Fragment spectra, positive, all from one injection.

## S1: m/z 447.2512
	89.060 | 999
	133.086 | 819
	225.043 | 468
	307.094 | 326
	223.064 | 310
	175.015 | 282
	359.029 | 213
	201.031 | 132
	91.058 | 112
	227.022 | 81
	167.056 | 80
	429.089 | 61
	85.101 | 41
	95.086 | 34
Low-mass fragments fit 133.086 C6H13O3+, 89.060 C4H9O2+. Commonly read as 133.086 (polyethylene glycol unit), 89.060 (polyethylene glycol unit), though other structures fit. No confident formula. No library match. RT 622 s.

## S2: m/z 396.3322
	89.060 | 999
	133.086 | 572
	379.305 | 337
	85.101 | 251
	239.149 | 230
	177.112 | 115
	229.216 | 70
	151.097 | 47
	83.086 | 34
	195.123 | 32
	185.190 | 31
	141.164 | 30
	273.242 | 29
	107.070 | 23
[M+NH4]+ of C20H42O6; a weak lead is 2-[2-[2-[2-(2-decoxyethoxy)ethoxy]ethoxy]ethoxy]ethanol, CCCCCCCCCCOCCOCCOCCOCCOCCO or something close to it. Class: Organooxygen compounds. Confidence 0.51. RT 622 s.
Structure candidates for C20H42O6 [M+NH4]+, most likely first: 2-[2-[2-[2-(2-decoxyethoxy)ethoxy]ethoxy]ethoxy]ethanol, CCCCCCCCCCOCCOCCOCCOCCOCCO: 0.51; CCCCC(C)CCCCOCCOCCOCCOCCOCCO: 0.06; CCCCCCC(C)CCOCCOCCOCCOCCOCCO: 0.05; CC(C)CCCCCCCOCCOCCOCCOCCOCCO: 0.04; CCCCCC(C)CCCOCCOCCOCCOCCOCCO: 0.04; other: 0.30
Peak formulas, by exact mass: 85.101: C6H13+; 89.060: C4H9O2+; 133.086: C6H13O3+; 151.097: C6H15O4+; 177.112: C8H17O4+; 239.149: C10H23O6+ loss of C10H23N; 379.305: C20H43O6+ loss of NH3

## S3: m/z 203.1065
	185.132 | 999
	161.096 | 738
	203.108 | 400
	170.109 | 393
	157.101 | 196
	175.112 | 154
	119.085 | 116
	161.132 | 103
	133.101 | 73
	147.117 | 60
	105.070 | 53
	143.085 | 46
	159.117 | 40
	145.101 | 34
The ion is C13H15O2+. RT 623 s.

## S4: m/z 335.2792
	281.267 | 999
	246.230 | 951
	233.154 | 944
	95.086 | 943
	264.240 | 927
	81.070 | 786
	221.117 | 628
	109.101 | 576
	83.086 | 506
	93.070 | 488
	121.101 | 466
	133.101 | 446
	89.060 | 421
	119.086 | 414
C18H39O5+; most likely C18H38O5 as [M+H]+. No structure assigned. This scan alone may not settle the call. Confidence 0.86. RT 624 s.
Structure candidates for C18H38O5 [M+H]+, most likely first: 2-[2-[2-(2-decoxyethoxy)ethoxy]ethoxy]ethanol, CCCCCCCCCCOCCOCCOCCOCCO: 0.30; 2-[2-[2-[2-(3-methylnonoxy)ethoxy]ethoxy]ethoxy]ethanol, CCCCCCC(C)CCOCCOCCOCCOCCO: 0.06; 2-[2-[2-[2-(8-methylnonoxy)ethoxy]ethoxy]ethoxy]ethanol, CC(C)CCCCCCCOCCOCCOCCOCCO: 0.05; 2-[2-[2-[2-(7-methylnonoxy)ethoxy]ethoxy]ethoxy]ethanol, CCC(C)CCCCCCOCCOCCOCCOCCO: 0.03; other: 0.56
Peak formulas, by exact mass: 81.070: C6H9+; 83.086: C6H11+; 93.070: C7H9+; 95.086: C7H11+; 109.101: C8H13+; 119.086: C9H11+; 121.101: C9H13+; 133.101: C10H13+

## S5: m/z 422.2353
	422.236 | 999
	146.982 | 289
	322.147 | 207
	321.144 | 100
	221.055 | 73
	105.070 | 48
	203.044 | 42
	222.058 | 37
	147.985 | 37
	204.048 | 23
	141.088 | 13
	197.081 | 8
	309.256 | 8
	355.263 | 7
C18H39NaO7P+; most likely C18H39O7P as [M+Na]+. No structure assigned. What was isolated is the M+1 isotope of that ion. Confidence 0.91. RT 626 s.

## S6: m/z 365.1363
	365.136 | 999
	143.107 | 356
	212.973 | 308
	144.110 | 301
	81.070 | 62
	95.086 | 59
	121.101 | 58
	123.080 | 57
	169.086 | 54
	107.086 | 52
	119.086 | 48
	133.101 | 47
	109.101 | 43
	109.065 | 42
C20H22NaO5+; most likely C20H22O5 as [M+Na]+. No structure assigned. Confidence 0.87. RT 629 s.
Peak formulas, by exact mass: 81.070: C6H9+; 95.086: C7H11+; 107.086: C8H11+; 109.065: C7H9O+; 109.101: C8H13+; 119.086: C9H11+; 121.101: C9H13+; 123.080: C8H11O+; 133.101: C10H13+; 143.107: C8H15O2+; 169.086: C9H13O3+ loss of C11H9NaO2; 365.136: C20H22NaO5+ (precursor)

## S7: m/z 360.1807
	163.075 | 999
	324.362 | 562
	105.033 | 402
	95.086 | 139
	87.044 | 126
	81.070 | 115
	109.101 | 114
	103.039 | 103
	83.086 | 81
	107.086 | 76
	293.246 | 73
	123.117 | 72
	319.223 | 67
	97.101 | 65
[M+NH4]+ of C20H22O5; best candidate, uncertain: Di(propylene glycol) dibenzoate, CC(COCC(C)OC(=O)c1ccccc1)OC(=O)c1ccccc1. Confidence 0.50. RT 630 s.
Structure candidates for C20H22O5 [M+NH4]+, most likely first: Di(propylene glycol) dibenzoate, CC(COCC(C)OC(=O)c1ccccc1)OC(=O)c1ccccc1: 0.50; 2-(2-benzoyloxypropoxy)propyl benzoate, CC(COC(=O)c1ccccc1)OCC(C)OC(=O)c1ccccc1: 0.12; 2-(1-benzoyloxypropan-2-yloxy)propyl benzoate, CC(COC(=O)c1ccccc1)OC(C)COC(=O)c1ccccc1: 0.06; 3-(3-benzoyloxypropoxy)propyl benzoate, O=C(OCCCOCCCOC(=O)c1ccccc1)c1ccccc1: 0.04; 3-(2-benzoyloxypropoxy)propyl benzoate, CC(COCCCOC(=O)c1ccccc1)OC(=O)c1ccccc1: 0.04; other: 0.24
Peak formulas, by exact mass: 81.070: C6H9+; 83.086: C6H11+; 87.044: C4H7O2+; 95.086: C7H11+; 97.101: C7H13+; 103.039: C4H7O3+; 105.033: C7H5O+; 107.086: C8H11+; 109.101: C8H13+; 123.117: C9H15+; 163.075: C10H11O2+ loss of C10H15NO3

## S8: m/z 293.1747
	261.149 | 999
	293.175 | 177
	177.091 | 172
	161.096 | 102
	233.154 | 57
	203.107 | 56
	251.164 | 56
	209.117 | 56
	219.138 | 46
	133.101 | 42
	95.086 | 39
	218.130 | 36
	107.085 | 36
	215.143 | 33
C17H25O4+; most likely C17H24O4 as [M+H]+. No structure assigned. Confidence 0.85. RT 632 s.
Peak formulas, by exact mass: 133.101: C10H13+ loss of C7H12O4; 161.096: C11H13O+ loss of C6H12O3; 177.091: C11H13O2+ loss of C6H12O2; 203.107: C13H15O2+ loss of C4H10O2; 209.117: C12H17O3+ loss of C5H8O; 219.138: C14H19O2+ loss of C3H6O2; 233.154: C15H21O2+ loss of C2H4O2; 251.164: C15H23O3+ loss of C2H2O; 261.149: C16H21O3+ loss of CH4O; 293.175: C17H25O4+ (precursor)

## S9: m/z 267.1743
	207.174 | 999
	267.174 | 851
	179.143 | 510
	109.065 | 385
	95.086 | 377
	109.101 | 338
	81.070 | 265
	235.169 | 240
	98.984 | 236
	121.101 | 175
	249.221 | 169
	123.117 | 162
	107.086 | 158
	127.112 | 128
Tentative composition C19H23O+. Confidence 0.89. RT 632 s.
Peak formulas, by exact mass: 81.070: C6H9+ loss of C13H14O; 95.086: C7H11+ loss of C12H12O; 107.086: C8H11+ loss of C11H12O; 109.065: C7H9O+ loss of C12H14; 109.101: C8H13+ loss of C11H10O; 121.101: C9H13+ loss of C10H10O; 123.117: C9H15+ loss of C10H8O; 127.112: C8H15O+ loss of C11H8; 179.143: C12H19O+ loss of C7H4; 267.174: C19H23O+ (precursor)

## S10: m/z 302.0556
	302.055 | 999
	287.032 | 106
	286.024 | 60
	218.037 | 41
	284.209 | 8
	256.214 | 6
Candidate ion formulas, none certain: C14H12ClF3NO+ 0.16. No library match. RT 638 s.

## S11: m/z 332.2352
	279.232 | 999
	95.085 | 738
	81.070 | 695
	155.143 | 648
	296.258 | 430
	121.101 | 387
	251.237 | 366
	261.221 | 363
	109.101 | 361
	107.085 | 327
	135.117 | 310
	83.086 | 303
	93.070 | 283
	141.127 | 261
Losses from the precursor: HCl to 296.258. Low-mass fragments fit 155.143 C10H19O+, 141.127 C9H17O+, 135.117 C10H15+, 121.101 C9H13+, 109.101 C8H13+, 107.085 C8H11+, 95.085 C7H11+, 93.070 C7H9+, 83.086 C6H11+, 81.070 C6H9+. No confident formula. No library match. RT 640 s.

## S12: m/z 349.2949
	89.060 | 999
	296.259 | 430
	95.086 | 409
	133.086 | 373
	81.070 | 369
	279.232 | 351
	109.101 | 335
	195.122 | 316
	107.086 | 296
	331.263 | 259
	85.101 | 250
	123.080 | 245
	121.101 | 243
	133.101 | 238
C19H41O5+; most likely C19H40O5 as [M+H]+. No structure assigned. This scan alone may not settle the call. Confidence 0.90. RT 641 s.
Structure candidates for C19H40O5 [M+H]+, most likely first: 2-[2-[2-(2-undecoxyethoxy)ethoxy]ethoxy]ethanol, CCCCCCCCCCCOCCOCCOCCOCCO: 0.30; 2-[2-[2-[2-(3-methyldecoxy)ethoxy]ethoxy]ethoxy]ethanol, CCCCCCCC(C)CCOCCOCCOCCOCCO: 0.05; 2-[2-[2-[2-(2-methyldecoxy)ethoxy]ethoxy]ethoxy]ethanol, CCCCCCCCC(C)COCCOCCOCCOCCO: 0.04; 2-[2-[2-[2-(9-methyldecoxy)ethoxy]ethoxy]ethoxy]ethanol, CC(C)CCCCCCCCOCCOCCOCCOCCO: 0.03; 2-[2-[2-[2-(4-methyldecoxy)ethoxy]ethoxy]ethoxy]ethanol, CCCCCCC(C)CCCOCCOCCOCCOCCO: 0.03; other: 0.55
Peak formulas, by exact mass: 81.070: C6H9+; 85.101: C6H13+; 95.086: C7H11+; 107.086: C8H11+; 109.101: C8H13+; 121.101: C9H13+; 123.080: C8H11O+; 133.101: C10H13+; 195.122: C8H19O5+ loss of C11H22; 279.232: C18H31O2+ loss of CH10O3

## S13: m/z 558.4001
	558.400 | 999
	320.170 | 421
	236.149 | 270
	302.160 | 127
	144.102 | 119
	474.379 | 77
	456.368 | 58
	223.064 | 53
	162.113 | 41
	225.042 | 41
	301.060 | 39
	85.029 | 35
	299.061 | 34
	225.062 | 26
Low-mass fragments fit 162.113 C7H16NO3+, 144.102 C7H14NO2+, 85.029 C4H5O2+. No confident formula. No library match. RT 645 s.

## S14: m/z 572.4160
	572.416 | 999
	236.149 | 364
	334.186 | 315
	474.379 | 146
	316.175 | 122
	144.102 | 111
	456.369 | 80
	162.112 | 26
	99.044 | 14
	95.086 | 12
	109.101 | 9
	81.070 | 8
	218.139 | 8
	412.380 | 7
Tentative composition C31H58NO8+. RT 648 s.
Peak formulas, by exact mass: 144.102: C7H14NO2+; 162.112: C7H16NO3+; 236.149: C10H22NO5+; 316.175: C15H26NO6+; 334.186: C15H28NO7+; 456.369: C26H50NO5+ loss of C5H8O3; 474.379: C26H52NO6+ loss of C5H6O2; 572.416: C31H58NO8+ (precursor)

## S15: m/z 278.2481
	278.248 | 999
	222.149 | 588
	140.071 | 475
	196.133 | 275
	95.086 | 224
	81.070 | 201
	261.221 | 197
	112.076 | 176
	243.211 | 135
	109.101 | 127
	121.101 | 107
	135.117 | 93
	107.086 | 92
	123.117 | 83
The ion is C18H32NO+. This scan alone may not settle the call. Confidence 0.94. RT 649 s.
Peak formulas, by exact mass: 81.070: C6H9+ loss of C12H23NO; 95.086: C7H11+ loss of C11H21NO; 107.086: C8H11+ loss of C10H21NO; 109.101: C8H13+ loss of C10H19NO; 112.076: C6H10NO+ loss of C12H22; 121.101: C9H13+ loss of C9H19NO; 123.117: C9H15+ loss of C9H17NO; 135.117: C10H15+ loss of C8H17NO; 243.211: C18H27+ loss of H2O + NH3; 261.221: C18H29O+ loss of NH3; 278.248: C18H32NO+ (precursor)

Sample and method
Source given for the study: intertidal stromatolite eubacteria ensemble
Mass spectrometer: Q Exactive
Method: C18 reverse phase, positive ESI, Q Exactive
Site: S1
Setting: stromatolite barrage pool
Material: pool water (dissolved organic matter)
Dataset: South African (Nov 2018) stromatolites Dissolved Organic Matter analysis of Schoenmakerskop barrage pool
